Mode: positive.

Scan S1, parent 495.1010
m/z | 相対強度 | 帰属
345.844 | 458 | 
306.971 | 627 | 
284.087 | 558 | 
155.967 | 575 | 
94.120 | 535 | 
81.033 | 1000 | C5H5O+
-> Likely formula C14H26N4O10P2 ([M+Na]+, ion C14H26N4NaO10P2+). Another ion of the same compound would help confirm this. Estimated probability 0.73. Eluted at 13.1 min. Energy setting: 50.

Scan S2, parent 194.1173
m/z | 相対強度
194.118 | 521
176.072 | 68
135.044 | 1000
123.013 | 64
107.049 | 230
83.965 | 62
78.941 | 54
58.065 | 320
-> Neutral losses: C3H9N to 135.044. Low-mass fragments fit 107.049 C7H7O+, 58.065 C3H8N+. No confident formula. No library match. Eluted at 13.1 min. Energy setting: 50.

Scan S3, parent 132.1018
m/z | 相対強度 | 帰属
132.102 | 64 | C6H14NO2+ (precursor)
90.055 | 120 | C3H8NO2+ (loss of C3H6)
86.096 | 1000 | C5H12N+ (loss of CH2O2)
76.093 | 43 | 
69.070 | 84 | C5H9+ (loss of CH5NO2)
44.049 | 220 | C2H6N+ (loss of C4H8O2)
-> Likely formula C6H13NO2 ([M+H]+, ion C6H14NO2+). Estimated probability 0.83. Eluted at 13.1 min. Energy setting: 50.
Candidates for C6H13NO2 [M+H]+, with the chance of each: Leucine, CC(C)CC(N)C(=O)O: 14% | other: 86%

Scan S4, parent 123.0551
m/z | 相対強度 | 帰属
123.055 | 1000 | C6H7N2O+ (precursor)
106.029 | 19 | C6H4NO+ (loss of NH3)
96.045 | 43 | C5H6NO+ (loss of HCN)
80.049 | 198 | C5H6N+ (loss of HNCO)
78.034 | 18 | C5H4N+ (loss of CH3NO)
76.094 | 22 | 
-> [M+H]+ of C6H6N2O, probably Nicotinamide, NC(=O)c1cccnc1. Likely class: Pyridines and derivatives. Estimated probability 0.71. Eluted at 13.1 min. Energy setting: 50.
Candidates for C6H6N2O [M+H]+, with the chance of each: Nicotinamide, NC(=O)c1cccnc1: 71% | other: 29%

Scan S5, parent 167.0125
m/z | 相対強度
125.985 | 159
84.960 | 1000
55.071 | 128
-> Reads as inorganic or metal-containing ion. This scan alone may not settle the call. Estimated probability 0.78. Eluted at 13.1 min. Energy setting: 50.

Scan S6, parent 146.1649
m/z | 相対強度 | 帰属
146.165 | 68 | C7H20N3+ (precursor)
119.008 | 36 | 
112.112 | 180 | 
94.129 | 35 | 
84.081 | 46 | 
72.081 | 1000 | C4H10N+ (loss of C3H10N2)
58.065 | 99 | C3H8N+ (loss of C4H12N2)
-> [M+H]+ of C7H19N3; probably spermidine, NCCCCNCCCN or a near isomer. Likely class: Organonitrogen compounds. Estimated probability 0.84. Eluted at 13.1 min. Energy setting: 50.
Candidates for C7H19N3 [M+H]+, with the chance of each: spermidine, NCCCCNCCCN: 45% | other: 55%

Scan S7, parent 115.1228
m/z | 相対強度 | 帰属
115.123 | 84 | C6H15N2+ (precursor)
72.081 | 1000 | C4H10N+ (loss of C2H5N)
70.065 | 127 | C4H8N+ (loss of C2H7N)
55.054 | 312 | C4H7+ (loss of C2H8N2)
54.912 | 40 | 
44.050 | 51 | C2H6N+ (loss of C4H9N)
-> Likely formula C6H14N2 ([M+H]+, ion C6H15N2+). Estimated probability 0.74. Eluted at 13.1 min. Energy setting: 50.
Candidates for C6H14N2 [M+H]+, with the chance of each: 2,4,5-trimethylimidazolidine, CC1NC(C)C(C)N1: 5% | 2-methyl-1,3-diazepane, CC1NCCCCN1: 4% | N'-ethenylbutane-1,4-diamine, C=CNCCCCN: 4% | 2-(aziridin-1-yl)-2-methylpropan-1-amine, CC(C)(CN)N1CC1: 3% | other: 84%

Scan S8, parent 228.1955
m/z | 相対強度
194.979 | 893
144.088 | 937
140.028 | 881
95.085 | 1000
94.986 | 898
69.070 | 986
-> The ion is C13H26NO2+. Some main peaks are unassigned, so the spectrum may be mixed. Eluted at 13.1 min. Energy setting: 50.

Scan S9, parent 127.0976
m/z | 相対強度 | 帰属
127.098 | 504 | C5H11N4+ (precursor)
110.071 | 325 | C5H8N3+ (loss of NH3)
91.897 | 138 | 
85.076 | 1000 | C4H9N2+ (loss of CH2N2)
-> Likely formula C5H10N4 ([M+H]+, ion C5H11N4+). Estimated probability 0.89. Eluted at 13.1 min. Energy setting: 50.

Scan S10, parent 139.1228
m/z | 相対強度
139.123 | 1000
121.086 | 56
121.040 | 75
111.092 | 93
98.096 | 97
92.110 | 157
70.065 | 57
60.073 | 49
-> The ion is C8H15N2+. Eluted at 13.1 min. Energy setting: 50.

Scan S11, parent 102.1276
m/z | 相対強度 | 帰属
102.128 | 1000 | C6H16N+ (precursor)
74.096 | 120 | C4H12N+ (loss of C2H4)
58.065 | 65 | C3H8N+ (loss of C3H8)
46.065 | 76 | C2H8N+ (loss of C4H8)
-> [M+H]+ of C6H15N, probably Triethylamine, CCN(CC)CC. Estimated probability 0.71. Eluted at 13.1 min. Energy setting: 50.
Candidates for C6H15N [M+H]+, with the chance of each: Triethylamine, CCN(CC)CC: 71% | other: 29%

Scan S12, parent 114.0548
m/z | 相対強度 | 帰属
114.055 | 483 | C5H8NO2+ (precursor)
86.071 | 101 | 
86.060 | 119 | C4H8NO+ (loss of CO)
72.081 | 160 | 
70.065 | 65 | C4H8N+ (loss of CO2)
58.065 | 88 | C3H8N+ (loss of C2O2)
44.049 | 1000 | C2H6N+ (loss of C3H2O2)
43.018 | 111 | C2H3O+ (loss of C3H5NO)
-> The ion is C5H8NO2+. Estimated probability 1.00. The spectrum may be mixed. Eluted at 13.1 min. Energy setting: 50.
Candidates, with the chance of each: N-acetylalanine, CC(=O)NC(C)C(=O)O as [M+H-H2O]+: 27% | 1-methylpyrrole-2,4-diol, Cn1cc(O)cc1O as [M+H]+: 4% | other: 69%

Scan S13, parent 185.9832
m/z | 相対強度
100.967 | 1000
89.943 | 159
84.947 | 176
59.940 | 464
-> Reads as inorganic or metal-containing ion. Estimated probability 0.65. Eluted at 13.1 min. Energy setting: 50.

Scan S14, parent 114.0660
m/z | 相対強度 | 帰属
114.066 | 923 | C4H8N3O+ (precursor)
103.073 | 51 | 
87.123 | 51 | 
86.071 | 69 | C3H8N3+ (loss of CO)
86.060 | 118 | 
75.071 | 51 | 
72.081 | 194 | 
54.075 | 46 | 
44.049 | 1000 | C2H6N+ (loss of C2H2N2O)
-> [M+H]+ of C4H7N3O, probably Creatinine, CN1CC(=O)NC1=N. Likely class: Carboxylic acids and derivatives. Estimated probability 0.86. Eluted at 13.1 min. Energy setting: 50.
Candidates for C4H7N3O [M+H]+, with the chance of each: Creatinine, CN1CC(=O)NC1=N: 86% | other: 14%

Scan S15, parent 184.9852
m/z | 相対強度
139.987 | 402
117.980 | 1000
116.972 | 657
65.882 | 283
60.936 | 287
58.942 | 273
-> Reads as inorganic or metal-containing ion. Estimated probability 0.80. Eluted at 13.1 min. Energy setting: 50.

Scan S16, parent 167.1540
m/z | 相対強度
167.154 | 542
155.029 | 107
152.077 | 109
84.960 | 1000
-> Tentative composition C10H19N2+. Some main peaks are unassigned, so the spectrum may be mixed. The spectrum may be mixed. Eluted at 13.1 min. Energy setting: 50.

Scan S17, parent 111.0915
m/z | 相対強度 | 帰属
111.092 | 1000 | C6H11N2+ (precursor)
70.065 | 204 | C4H8N+ (loss of C2H3N)
43.054 | 9 | C3H7+ (loss of C3H4N2)
-> The ion is C6H11N2+. This scan alone may not settle the call. Estimated probability 0.97. Eluted at 13.1 min. Energy setting: 50.

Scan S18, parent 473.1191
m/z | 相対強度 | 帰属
344.065 | 339 | C10H20NO8P2+
184.073 | 1000 | C5H15NO4P+
86.096 | 356 | C5H12N+
81.033 | 551 | C5H5O+
66.914 | 198 | 
64.086 | 205 | 
60.056 | 224 | 
-> Likely formula C14H26N4O10P2 ([M+H]+, ion C14H27N4O10P2+). Likely class: Organooxygen compounds. This scan alone may not settle the call. Estimated probability 0.73. Eluted at 13.1 min. Energy setting: 50.
Candidates for C14H26N4O10P2 [M+H]+, with the chance of each: C[N+](C)(C)CCOP(=O)(O)OP(=O)([O-])OCC1OC(n2ccc(N)nc2=O)CC1O: 25% | other: 75%

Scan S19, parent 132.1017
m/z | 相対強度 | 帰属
132.103 | 76 | C6H14NO2+ (precursor)
90.055 | 97 | C3H8NO2+ (loss of C3H6)
86.096 | 1000 | C5H12N+ (loss of CH2O2)
69.070 | 118 | C5H9+ (loss of CH5NO2)
44.050 | 174 | C2H6N+ (loss of C4H8O2)
-> [M+H]+ of C6H13NO2; probably Leucine, CC(C)CC(N)C(=O)O or a near isomer. Likely class: Carboxylic acids and derivatives. Estimated probability 0.82. Eluted at 13.1 min. Energy setting: 50.
Candidates for C6H13NO2 [M+H]+, with the chance of each: Leucine, CC(C)CC(N)C(=O)O: 82% | other: 18%

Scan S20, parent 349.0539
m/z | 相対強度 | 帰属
224.807 | 87 | 
182.954 | 82 | 
175.118 | 127 | 
137.046 | 1000 | C5H5N4O+
-> Tentatively Inosine-5'-monophosphate, O=c1nc[nH]c2c1ncn2C1OC(COP(=O)(O)O)C(O)C1O or a related isomer (C10H13N4O8P, [M+H]+). Estimated probability 0.55. The spectrum may be mixed. Eluted at 13.1 min. Energy setting: 50.
Candidates for C10H13N4O8P [M+H]+, with the chance of each: Inosine-5'-monophosphate, O=c1nc[nH]c2c1ncn2C1OC(COP(=O)(O)O)C(O)C1O: 43% | Inosine 2'-phosphate, O=c1nc[nH]c2c1ncn2C1OC(CO)C(O)C1OP(=O)(O)O: 4% | other: 53%

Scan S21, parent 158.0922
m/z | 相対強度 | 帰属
158.093 | 1000 | C6H12N3O2+ (precursor)
112.087 | 734 | C5H10N3+ (loss of CH2O2)
91.052 | 228 | 
70.065 | 808 | C4H8N+ (loss of C2H4N2O2)
-> Likely formula C6H11N3O2 ([M+H]+, ion C6H12N3O2+). Estimated probability 0.72. Eluted at 13.1 min. Energy setting: 50.
Candidates for C6H11N3O2 [M+H]+, with the chance of each: 4,6-dimethyl-1,2,5-triazepane-3,7-dione, CC1NC(C)C(O)=NN=C1O: 15% | other: 85%

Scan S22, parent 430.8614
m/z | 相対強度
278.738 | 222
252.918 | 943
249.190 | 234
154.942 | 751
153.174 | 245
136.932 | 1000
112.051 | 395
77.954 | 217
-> Reads as inorganic or metal-containing ion. This scan alone may not settle the call. Estimated probability 0.78. Eluted at 13.2 min. Energy setting: 50.

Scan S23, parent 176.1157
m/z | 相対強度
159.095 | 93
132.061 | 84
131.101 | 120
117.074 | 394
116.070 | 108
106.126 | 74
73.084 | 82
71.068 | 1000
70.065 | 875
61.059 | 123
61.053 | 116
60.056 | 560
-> Low-mass fragments fit 116.070 C5H10NO2+, 70.065 C4H8N+. No confident formula. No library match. The spectrum may be mixed. Eluted at 13.2 min. Energy setting: 50.

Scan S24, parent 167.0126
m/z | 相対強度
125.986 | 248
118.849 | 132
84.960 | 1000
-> Reads as inorganic or metal-containing ion. This scan alone may not settle the call. Estimated probability 0.78. Eluted at 13.2 min. Energy setting: 50.

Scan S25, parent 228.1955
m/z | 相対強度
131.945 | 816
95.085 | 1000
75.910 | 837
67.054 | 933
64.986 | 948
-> The ion is C13H26NO2+. Eluted at 13.2 min. Energy setting: 50.

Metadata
MS platform: Thermo Orbitrap Exploris 240
Run type: pooled QC
Run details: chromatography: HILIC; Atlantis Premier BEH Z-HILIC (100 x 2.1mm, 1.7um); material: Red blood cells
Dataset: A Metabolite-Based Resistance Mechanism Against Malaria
